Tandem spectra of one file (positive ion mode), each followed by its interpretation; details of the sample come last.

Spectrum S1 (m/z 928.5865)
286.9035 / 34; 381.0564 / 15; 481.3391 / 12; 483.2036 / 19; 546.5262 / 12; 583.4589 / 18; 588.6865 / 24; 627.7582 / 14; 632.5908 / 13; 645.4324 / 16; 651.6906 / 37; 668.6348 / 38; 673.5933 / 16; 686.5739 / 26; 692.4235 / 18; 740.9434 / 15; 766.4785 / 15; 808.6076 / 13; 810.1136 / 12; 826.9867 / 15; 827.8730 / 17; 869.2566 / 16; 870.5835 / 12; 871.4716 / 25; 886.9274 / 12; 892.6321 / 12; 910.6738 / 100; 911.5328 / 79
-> Ion formula probably C49H87NO13P+. tR 49.5 min.

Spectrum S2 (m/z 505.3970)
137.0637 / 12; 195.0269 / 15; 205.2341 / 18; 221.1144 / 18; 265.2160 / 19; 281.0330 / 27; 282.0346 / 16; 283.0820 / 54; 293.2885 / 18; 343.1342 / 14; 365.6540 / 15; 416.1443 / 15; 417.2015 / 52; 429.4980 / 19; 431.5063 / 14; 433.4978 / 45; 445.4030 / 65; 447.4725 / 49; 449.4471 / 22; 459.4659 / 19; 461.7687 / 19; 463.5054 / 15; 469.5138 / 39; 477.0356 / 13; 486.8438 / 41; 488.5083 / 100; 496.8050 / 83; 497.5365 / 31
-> Likely siloxane background ion. A better scan would help confirm this. Confidence 0.93. tR 49.0 min.

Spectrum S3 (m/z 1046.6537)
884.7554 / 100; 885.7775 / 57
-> Ion formula probably C52H97NNaO18+. Another ion of the same compound would help confirm this. tR 49.3 min.

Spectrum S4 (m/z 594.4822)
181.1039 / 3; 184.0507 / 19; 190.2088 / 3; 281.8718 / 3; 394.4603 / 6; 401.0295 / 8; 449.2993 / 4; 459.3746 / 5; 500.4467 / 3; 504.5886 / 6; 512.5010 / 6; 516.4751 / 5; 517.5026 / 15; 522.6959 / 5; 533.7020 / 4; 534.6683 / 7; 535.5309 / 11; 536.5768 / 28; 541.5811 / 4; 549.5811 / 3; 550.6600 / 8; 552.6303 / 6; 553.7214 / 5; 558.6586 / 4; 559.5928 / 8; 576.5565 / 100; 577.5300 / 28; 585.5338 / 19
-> Ion formula C32H69NO6P+; adduct and structure open. A better scan would help confirm this. tR 49.2 min.

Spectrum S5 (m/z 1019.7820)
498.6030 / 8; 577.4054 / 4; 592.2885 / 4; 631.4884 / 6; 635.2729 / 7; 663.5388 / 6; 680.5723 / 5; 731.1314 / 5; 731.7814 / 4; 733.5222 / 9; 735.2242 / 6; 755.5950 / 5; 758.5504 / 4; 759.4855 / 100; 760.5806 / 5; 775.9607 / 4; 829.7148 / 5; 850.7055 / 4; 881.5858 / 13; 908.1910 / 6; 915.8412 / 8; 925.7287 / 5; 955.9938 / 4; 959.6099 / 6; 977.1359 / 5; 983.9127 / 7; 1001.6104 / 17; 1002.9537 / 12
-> Ion formula probably C59H107N2O11+. Another ion of the same compound would help confirm this. Some main peaks are unassigned, so the spectrum may be mixed. tR 49.5 min.

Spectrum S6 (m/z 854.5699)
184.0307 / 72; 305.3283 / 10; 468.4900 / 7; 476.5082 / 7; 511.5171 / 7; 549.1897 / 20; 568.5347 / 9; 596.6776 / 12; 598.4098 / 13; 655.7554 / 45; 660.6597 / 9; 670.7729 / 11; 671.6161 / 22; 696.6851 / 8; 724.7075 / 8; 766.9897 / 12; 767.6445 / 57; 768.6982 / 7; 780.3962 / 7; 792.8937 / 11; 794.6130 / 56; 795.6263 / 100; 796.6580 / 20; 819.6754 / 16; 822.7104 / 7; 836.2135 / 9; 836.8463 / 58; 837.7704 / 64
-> Ion formula probably C43H85NO13P+. Another ion of the same compound would help confirm this. Some main peaks are unassigned, so the spectrum may be mixed. tR 49.8 min.

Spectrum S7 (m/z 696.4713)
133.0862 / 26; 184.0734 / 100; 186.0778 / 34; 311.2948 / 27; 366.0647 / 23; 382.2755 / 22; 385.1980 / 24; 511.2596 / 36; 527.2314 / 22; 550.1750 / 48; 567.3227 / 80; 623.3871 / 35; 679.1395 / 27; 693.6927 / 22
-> Ion formula probably C42H67NO5P+. A better scan would help confirm this. Confidence 0.70. tR 49.0 min.

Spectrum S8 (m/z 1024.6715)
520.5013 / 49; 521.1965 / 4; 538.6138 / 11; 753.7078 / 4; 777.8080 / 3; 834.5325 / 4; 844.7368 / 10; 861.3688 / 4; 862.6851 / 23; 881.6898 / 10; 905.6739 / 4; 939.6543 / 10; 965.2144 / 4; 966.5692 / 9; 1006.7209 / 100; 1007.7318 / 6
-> Ion formula probably C52H98NO18+. Some main peaks are unassigned, so the spectrum may be mixed. tR 49.2 min.

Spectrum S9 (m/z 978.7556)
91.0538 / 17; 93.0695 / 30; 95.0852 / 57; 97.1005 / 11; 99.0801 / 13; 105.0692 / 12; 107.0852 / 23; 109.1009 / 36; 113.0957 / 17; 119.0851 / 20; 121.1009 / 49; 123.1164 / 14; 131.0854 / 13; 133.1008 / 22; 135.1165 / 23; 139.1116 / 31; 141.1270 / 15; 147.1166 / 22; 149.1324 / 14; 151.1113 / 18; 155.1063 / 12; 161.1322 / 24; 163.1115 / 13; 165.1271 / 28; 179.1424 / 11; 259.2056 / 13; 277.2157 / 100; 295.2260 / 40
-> Fragments: 277.2157 C18H29O2+, 121.1009 C9H13+, 95.0852 C7H11+. C57H104NO11+; most likely C57H100O11 as [M+NH4]+. No structure assigned. Confidence 0.76. tR 49.3 min.

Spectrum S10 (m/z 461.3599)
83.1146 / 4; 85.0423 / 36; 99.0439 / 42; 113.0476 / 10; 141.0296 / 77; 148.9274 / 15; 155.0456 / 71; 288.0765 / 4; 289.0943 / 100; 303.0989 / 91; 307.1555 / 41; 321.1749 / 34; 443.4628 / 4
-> Small ions: 141.0296 C5H5N2O3+, 99.0439 C5H7O2+. tR 49.3 min.

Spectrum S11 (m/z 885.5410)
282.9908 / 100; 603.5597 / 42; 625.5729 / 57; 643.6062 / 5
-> Ion formula probably C45H83NaO13P+. A better scan would help confirm this. tR 49.7 min.

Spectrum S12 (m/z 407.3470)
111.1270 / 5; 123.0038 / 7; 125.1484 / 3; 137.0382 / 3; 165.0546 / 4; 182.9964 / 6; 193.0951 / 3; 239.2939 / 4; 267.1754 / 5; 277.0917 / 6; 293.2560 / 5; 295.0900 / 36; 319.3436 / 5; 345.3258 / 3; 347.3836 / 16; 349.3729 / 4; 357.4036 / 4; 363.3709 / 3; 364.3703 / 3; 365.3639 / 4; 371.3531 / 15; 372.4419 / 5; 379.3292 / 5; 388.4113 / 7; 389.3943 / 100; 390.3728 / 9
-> Ion formula probably C24H48NaO3+. A better scan would help confirm this. tR 49.3 min.

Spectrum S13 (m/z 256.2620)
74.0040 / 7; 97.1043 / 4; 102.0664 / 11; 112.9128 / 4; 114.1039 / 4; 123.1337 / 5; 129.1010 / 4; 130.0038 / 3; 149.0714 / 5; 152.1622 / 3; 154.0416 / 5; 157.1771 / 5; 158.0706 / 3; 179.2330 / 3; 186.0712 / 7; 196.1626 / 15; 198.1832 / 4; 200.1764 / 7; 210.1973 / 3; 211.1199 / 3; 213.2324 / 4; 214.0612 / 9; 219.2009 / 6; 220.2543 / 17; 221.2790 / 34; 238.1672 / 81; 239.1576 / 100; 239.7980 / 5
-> Ion formula probably C16H34NO+. A better scan would help confirm this. Some main peaks are unassigned, so the spectrum may be mixed. tR 49.1 min.

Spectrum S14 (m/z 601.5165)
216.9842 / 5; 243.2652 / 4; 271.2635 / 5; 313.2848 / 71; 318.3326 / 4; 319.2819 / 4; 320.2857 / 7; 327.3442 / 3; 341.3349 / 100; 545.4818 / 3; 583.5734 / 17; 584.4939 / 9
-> Ion formula C39H69O4+; adduct and structure open. A better scan would help confirm this. Some main peaks are unassigned, so the spectrum may be mixed. tR 49.1 min.

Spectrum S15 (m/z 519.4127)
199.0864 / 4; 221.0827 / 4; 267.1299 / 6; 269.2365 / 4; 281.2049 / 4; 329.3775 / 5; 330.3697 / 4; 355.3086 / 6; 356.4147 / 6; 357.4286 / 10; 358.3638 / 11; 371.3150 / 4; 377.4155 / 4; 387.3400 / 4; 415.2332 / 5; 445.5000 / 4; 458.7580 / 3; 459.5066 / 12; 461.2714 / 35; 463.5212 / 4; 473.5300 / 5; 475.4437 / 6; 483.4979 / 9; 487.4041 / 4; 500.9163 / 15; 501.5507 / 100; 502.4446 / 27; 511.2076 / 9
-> Ion formula probably C31H55N2O4+. A better scan would help confirm this. tR 49.6 min.

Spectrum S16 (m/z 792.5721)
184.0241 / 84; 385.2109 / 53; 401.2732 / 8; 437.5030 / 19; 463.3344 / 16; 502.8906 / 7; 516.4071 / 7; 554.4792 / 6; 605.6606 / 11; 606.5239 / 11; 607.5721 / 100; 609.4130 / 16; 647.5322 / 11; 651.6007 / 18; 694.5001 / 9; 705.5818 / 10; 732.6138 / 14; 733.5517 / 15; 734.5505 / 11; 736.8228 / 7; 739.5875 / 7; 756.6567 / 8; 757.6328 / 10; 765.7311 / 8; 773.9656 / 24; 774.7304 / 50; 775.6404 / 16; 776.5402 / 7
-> Peaks explained: 609.4130 C31H62O9P+, 184.0241 C7H6NO5+. Ion formula probably C42H83NO10P+. tR 49.0 min.

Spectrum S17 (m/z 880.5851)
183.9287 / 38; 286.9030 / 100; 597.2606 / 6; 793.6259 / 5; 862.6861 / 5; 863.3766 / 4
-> Ion formula probably C45H87NO13P+. Another ion of the same compound would help confirm this. Some main peaks are unassigned, so the spectrum may be mixed. tR 49.5 min.

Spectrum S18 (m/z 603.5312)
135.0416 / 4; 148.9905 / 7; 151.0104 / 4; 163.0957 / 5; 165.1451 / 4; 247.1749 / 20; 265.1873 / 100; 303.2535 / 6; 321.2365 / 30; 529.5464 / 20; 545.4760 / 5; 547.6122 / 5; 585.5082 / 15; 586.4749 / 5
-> Ion formula probably C39H71O4+. A better scan would help confirm this. Some main peaks are unassigned, so the spectrum may be mixed. tR 49.4 min.

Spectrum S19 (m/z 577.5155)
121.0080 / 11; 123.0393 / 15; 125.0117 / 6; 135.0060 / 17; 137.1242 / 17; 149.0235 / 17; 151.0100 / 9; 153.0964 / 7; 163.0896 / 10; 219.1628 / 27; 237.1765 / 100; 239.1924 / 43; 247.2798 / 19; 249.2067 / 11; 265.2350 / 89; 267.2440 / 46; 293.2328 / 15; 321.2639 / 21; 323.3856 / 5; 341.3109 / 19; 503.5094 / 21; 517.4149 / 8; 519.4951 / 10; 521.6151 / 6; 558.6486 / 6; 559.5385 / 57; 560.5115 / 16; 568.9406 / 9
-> Ion formula C37H69O4+; adduct and structure open. A better scan would help confirm this. tR 49.6 min.

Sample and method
Species: Homo sapiens
Mass spectrometer: LTQ Orbitrap Velos
Treatment: MERS-CoV expressing RFP infection
Method: lipidomics, positive mode
Time: 7 hours
Material: Calu-3 2B4 cells
Study: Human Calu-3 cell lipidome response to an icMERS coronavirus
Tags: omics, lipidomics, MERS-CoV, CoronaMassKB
